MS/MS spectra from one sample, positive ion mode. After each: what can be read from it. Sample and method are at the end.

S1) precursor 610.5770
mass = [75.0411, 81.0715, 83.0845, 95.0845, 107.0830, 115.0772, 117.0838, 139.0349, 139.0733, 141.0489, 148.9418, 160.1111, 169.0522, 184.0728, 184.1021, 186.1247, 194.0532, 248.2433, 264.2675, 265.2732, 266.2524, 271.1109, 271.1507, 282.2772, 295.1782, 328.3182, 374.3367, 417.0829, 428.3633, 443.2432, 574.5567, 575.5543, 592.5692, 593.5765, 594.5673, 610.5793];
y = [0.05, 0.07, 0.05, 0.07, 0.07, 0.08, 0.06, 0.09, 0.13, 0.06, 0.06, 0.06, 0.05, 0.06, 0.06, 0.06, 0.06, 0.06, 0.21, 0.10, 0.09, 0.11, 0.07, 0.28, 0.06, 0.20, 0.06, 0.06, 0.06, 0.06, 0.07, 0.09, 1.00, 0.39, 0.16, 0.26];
Likely the lipid Cer 38:1;O3 (C38H75NO4, [M+H]+). RT 9.1 min.
Peak formulas, by exact mass: 83.0845 C6H11+; 95.0845 C7H11+; 160.1111 C11H14N+; 264.2675 C18H34N+; 574.5567 C38H72NO2+ loss of 2 H2O; 592.5692 C38H74NO3+ loss of H2O; 610.5793 C38H76NO4+ precursor

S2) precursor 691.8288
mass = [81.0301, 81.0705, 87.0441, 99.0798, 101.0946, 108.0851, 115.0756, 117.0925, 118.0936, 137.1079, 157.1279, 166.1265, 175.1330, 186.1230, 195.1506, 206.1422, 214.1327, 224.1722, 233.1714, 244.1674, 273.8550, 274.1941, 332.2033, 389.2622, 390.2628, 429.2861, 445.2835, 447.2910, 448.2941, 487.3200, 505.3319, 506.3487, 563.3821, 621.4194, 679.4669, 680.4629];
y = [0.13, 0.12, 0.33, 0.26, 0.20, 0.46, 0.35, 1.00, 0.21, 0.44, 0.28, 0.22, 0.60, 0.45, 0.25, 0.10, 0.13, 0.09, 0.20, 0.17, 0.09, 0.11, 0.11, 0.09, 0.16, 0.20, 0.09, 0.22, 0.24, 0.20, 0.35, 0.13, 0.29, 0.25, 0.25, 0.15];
By mass alone: 137.1079 C8H13N2+, 87.0441 C4H7O2+, 81.0705 C6H9+. RT 9.1 min.

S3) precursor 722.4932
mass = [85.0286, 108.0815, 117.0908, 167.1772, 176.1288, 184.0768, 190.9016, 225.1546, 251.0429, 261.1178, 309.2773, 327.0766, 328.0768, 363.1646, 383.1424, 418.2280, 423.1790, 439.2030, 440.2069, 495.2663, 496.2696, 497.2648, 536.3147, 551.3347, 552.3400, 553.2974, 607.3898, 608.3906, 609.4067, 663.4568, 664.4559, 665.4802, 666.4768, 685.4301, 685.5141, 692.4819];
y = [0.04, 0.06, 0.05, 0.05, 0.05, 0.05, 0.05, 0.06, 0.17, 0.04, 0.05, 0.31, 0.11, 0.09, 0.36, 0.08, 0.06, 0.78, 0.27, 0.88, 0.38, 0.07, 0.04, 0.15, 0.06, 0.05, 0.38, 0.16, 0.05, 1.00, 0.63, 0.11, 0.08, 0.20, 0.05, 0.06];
Best ion formula, uncertain: C44H69NO5P+. RT 9.1 min.
Peak formulas, by exact mass: 85.0286 C4H5O2+; 117.0908 C6H13O2+; 184.0768 C12H10NO+; 309.2773 C20H37O2+; 327.0766 C18H16O4P+; 439.2030 C26H32O4P+; 495.2663 C30H40O4P+; 607.3898 C38H56O4P+ loss of C6H13NO; 609.4067 C38H58O4P+ loss of C6H11NO; 663.4568 C42H64O4P+ loss of C2H5NO; 692.4819 C43H67NO4P+ loss of CH2O

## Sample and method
Acquired on: maXis
Study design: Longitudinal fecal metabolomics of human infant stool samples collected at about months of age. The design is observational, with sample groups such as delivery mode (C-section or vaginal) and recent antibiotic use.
Sample metadata: run type: blank
Data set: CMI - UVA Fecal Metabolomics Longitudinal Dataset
